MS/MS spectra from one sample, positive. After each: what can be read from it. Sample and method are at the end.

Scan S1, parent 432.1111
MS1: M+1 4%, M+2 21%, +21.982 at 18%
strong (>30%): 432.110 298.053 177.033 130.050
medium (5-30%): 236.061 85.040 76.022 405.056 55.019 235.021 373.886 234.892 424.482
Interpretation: No confident match or formula. Retention time: 813 s. Collision energy 40.

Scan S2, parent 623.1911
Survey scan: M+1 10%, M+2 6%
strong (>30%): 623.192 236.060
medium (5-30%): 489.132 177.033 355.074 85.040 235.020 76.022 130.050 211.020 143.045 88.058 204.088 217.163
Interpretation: Not annotated. Retention time: 842 s. Collision energy 40.

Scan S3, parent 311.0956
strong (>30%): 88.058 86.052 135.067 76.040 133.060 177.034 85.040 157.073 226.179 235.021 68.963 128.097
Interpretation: Reads as multiply charged ion. This ion alone may not settle the call. Retention time: 842 s. Collision energy 40.

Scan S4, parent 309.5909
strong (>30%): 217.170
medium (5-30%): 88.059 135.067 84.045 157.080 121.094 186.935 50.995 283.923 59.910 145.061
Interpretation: No annotation. The spectrum may be mixed. Retention time: 842 s. Collision energy 40.

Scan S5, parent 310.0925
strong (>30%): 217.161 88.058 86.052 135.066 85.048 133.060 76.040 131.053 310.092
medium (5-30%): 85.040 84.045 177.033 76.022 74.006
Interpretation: Unassigned. The spectrum may be mixed. Retention time: 842 s. Collision energy 40.

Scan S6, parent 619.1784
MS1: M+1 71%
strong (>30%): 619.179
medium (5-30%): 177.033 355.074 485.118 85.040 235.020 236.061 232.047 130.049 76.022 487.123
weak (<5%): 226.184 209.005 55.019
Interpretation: No annotation. Retention time: 843 s. Collision energy 40.

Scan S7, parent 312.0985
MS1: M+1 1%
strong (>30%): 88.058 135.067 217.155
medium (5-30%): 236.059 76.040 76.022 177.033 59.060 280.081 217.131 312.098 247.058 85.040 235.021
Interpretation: No confident match or formula. Retention time: 844 s. Collision energy 40.

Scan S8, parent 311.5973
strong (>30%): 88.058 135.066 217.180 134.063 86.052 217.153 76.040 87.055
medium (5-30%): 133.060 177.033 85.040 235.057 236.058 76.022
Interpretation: No annotation. The spectrum may be mixed. Retention time: 850 s. Collision energy 40.

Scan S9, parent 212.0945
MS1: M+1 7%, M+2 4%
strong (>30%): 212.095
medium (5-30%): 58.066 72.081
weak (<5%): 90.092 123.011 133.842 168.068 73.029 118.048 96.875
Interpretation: Tentatively C[N+](C)(CCO)CCCS(=O)(=O)[O-] or a related isomer (C7H17NO4S, [M+H]+). Likely class: Organic sulfonic acids and derivatives. Retention time: 862 s. Collision energy 40.
Candidates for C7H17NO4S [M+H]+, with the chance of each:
C[N+](C)(CCO)CCCS(=O)(=O)[O-], p=0.40
something else, p=0.60
Peaks:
58.066 C3H8N+
72.081 C4H10N+
73.029 C3H5O2+
90.092 C4H12NO+
123.011 C3H7O3S+ (C4H11NO lost)
212.095 C7H18NO4S+ (precursor)

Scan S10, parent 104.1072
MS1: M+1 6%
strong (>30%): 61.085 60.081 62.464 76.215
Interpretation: Likely Choline, C[N+](C)(C)CCO (C5H14NO, [M]+). Some main peaks are unassigned, so the spectrum may be mixed. Retention time: 877 s. Collision energy 40.

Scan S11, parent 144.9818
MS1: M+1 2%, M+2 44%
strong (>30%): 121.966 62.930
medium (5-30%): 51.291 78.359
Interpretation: Reads as inorganic or metal-containing ion. Retention time: 886 s. Collision energy 40.

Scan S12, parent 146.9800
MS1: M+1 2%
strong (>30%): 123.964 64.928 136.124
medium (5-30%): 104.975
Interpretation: Reads as inorganic or metal-containing ion. Retention time: 887 s. Collision energy 40.

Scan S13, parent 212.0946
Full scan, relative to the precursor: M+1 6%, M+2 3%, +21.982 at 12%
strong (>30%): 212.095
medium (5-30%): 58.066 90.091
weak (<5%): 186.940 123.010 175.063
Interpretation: Tentatively C[N+](C)(CCO)CCCS(=O)(=O)[O-] (C7H17NO4S, [M+H]+). A better scan would help confirm this. Retention time: 938 s. Collision energy 40.
Candidates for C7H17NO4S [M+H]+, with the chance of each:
C[N+](C)(CCO)CCCS(=O)(=O)[O-], p=0.54
1-[2-(dimethylamino)ethoxy]ethyl methanesulfonate, CC(OCCN(C)C)OS(C)(=O)=O, p=0.04
something else, p=0.42
Peaks:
58.066 C3H8N+
90.091 C4H12NO+
212.095 C7H18NO4S+ (precursor)

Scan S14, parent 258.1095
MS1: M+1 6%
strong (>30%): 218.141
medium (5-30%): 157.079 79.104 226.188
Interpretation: Tentative composition C8H21NO6P+. Some main peaks are unassigned, so the spectrum may be mixed. Retention time: 957 s. Collision energy 40.

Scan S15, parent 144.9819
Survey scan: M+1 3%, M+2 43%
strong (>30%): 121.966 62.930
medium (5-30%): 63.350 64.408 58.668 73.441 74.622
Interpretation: Reads as inorganic or metal-containing ion. Retention time: 964 s. Collision energy 40.

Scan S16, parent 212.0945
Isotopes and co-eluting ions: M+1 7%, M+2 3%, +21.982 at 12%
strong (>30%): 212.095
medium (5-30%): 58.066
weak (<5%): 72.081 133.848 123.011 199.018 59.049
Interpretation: Tentative composition C7H18NO4S+. Retention time: 1016 s. Collision energy 40.
Candidates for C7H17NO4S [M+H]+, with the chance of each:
C[N+](C)(CCO)CCCS(=O)(=O)[O-], p=0.38
something else, p=0.62
Peaks:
58.066 C3H8N+
59.049 C3H7O+
72.081 C4H10N+
123.011 C3H7O3S+ (C4H11NO lost)
212.095 C7H18NO4S+ (precursor)

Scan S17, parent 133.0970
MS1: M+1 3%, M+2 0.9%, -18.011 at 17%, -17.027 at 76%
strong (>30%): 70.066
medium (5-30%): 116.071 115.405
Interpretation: Tentatively Ornithine, NCCCC(N)C(=O)O (C5H12N2O2, [M+H]+). Retention time: 1031 s. Collision energy 40.
Candidates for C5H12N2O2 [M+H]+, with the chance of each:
Ornithine, NCCCC(N)C(=O)O, p=0.67
something else, p=0.33
Peaks:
70.066 C4H8N+ (CH5NO2 lost)
116.071 C5H10NO2+ (NH3 lost)

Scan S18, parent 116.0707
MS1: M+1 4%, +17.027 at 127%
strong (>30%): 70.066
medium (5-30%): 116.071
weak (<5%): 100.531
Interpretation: Composition C5H10NO2+; not identified further. This ion alone may not settle the call. Retention time: 1034 s. Collision energy 40.
Peaks:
70.066 C4H8N+ (CH2O2 lost)
116.071 C5H10NO2+ (precursor)

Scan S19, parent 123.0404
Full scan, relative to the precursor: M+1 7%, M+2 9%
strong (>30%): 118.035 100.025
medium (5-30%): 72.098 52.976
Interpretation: Reads as magnesium adduct ion (MgC4H7N2O+). A better scan would help confirm this. Retention time: 1038 s. Collision energy 40.

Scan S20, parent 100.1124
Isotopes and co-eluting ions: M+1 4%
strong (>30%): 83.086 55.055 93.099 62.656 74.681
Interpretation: Composition C6H14N+; not identified further. Retention time: 1091 s. Collision energy 40.
Peaks:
55.055 C4H7+ (C2H7N lost)
83.086 C6H11+ (NH3 lost)

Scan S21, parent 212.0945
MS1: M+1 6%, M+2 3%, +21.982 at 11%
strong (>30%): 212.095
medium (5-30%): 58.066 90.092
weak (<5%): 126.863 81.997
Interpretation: Composition C7H18NO4S+; not identified further. A better scan would help confirm this. Retention time: 1093 s. Collision energy 40.
Candidates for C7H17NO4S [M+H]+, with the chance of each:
C[N+](C)(CCO)CCCS(=O)(=O)[O-], p=0.37
CCN(CCO)CCCS(=O)(=O)O (in silico), p=0.03
something else, p=0.60
Peaks:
58.066 C3H8N+
90.092 C4H12NO+
212.095 C7H18NO4S+ (precursor)

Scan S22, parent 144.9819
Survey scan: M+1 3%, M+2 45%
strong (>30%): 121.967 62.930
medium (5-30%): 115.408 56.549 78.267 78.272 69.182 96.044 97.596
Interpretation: Reads as inorganic or metal-containing ion. A better scan would help confirm this. Retention time: 1117 s. Collision energy 40.

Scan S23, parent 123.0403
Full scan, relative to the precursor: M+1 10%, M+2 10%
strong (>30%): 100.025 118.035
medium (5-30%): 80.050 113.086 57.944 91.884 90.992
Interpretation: Reads as magnesium adduct ion (MgC4H7N2O+). Retention time: 1123 s. Collision energy 40.

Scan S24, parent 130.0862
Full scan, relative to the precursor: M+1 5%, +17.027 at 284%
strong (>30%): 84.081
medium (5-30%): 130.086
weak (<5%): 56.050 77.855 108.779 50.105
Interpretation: Tentatively Pipecolic acid, O=C(O)C1CCCCN1 (C6H11NO2, [M+H]+). Likely class: Carboxylic acids and derivatives. Retention time: 1126 s. Collision energy 40.
Candidates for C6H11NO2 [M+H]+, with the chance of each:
Pipecolic acid, O=C(O)C1CCCCN1, p=0.67
something else, p=0.33
Peaks:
84.081 C5H10N+ (CH2O2 lost)
130.086 C6H12NO2+ (precursor)

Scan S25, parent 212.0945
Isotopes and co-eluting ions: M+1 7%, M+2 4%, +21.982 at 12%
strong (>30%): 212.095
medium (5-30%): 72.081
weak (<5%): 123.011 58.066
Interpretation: Likely formula C7H17NO4S ([M+H]+, ion C7H18NO4S+). Retention time: 1170 s. Collision energy 40.
Peaks:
58.066 C3H8N+
72.081 C4H10N+
123.011 C3H7O3S+ (C4H11NO lost)
212.095 C7H18NO4S+ (precursor)

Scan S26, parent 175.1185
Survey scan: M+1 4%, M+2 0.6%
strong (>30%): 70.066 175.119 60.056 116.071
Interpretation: Tentatively Arginine, NC(N)=NCCCC(N)C(=O)O (C6H14N4O2, [M+H]+). Retention time: 1177 s. Collision energy 40.
Candidates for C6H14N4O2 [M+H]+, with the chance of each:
Arginine, NC(N)=NCCCC(N)C(=O)O, p=0.60
something else, p=0.40
Peaks:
70.066 C4H8N+
116.071 C5H10NO2+ (CH5N3 lost)
175.119 C6H15N4O2+ (precursor)

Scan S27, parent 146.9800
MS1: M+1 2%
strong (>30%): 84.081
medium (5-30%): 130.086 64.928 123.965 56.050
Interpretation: No confident match or formula. Retention time: 1182 s. Collision energy 40.

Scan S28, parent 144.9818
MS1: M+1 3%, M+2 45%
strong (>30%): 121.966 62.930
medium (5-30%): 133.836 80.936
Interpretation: Reads as inorganic or metal-containing ion. Retention time: 1194 s. Collision energy 40.

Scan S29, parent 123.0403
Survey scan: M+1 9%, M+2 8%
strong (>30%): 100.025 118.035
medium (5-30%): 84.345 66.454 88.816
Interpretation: Reads as magnesium adduct ion (MgC4H7N2O+). A better scan would help confirm this. Retention time: 1200 s. Collision energy 40.

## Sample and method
MS platform: Thermo Q Exactive Orbitrap
Run type: medium control
Material: DMEM with 10% fetal bovine serum
This injection: group: VEH; chromatography: HILIC; SeQuant ZIC-pHILIC 5um polymer, 150x2.1mm
Title: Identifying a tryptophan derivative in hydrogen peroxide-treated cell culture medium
